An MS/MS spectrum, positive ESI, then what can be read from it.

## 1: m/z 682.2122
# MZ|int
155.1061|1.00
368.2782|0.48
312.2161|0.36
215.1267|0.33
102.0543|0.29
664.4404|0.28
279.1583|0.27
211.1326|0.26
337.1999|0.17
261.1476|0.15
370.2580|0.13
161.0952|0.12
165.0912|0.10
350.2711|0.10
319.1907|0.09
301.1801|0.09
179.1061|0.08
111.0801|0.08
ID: Small ions: 155.1061 C9H15O2+, 111.0801 C7H11O+, 102.0543 C4H8NO2+. RT 8.2 min.

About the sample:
Source given for the study: environmental samples
Instrument: LTQ Orbitrap Elite
Sample: setting: coastal pier, diel sampling; material: seawater dissolved organic matter; method: positive mode DDA LC-MS/MS, LTQ Orbitrap Elite; extract: PPL solid-phase extraction
Data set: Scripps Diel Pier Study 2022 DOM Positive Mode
Tags: DOM, Non-targeted LC-MS/MS, marine, diel
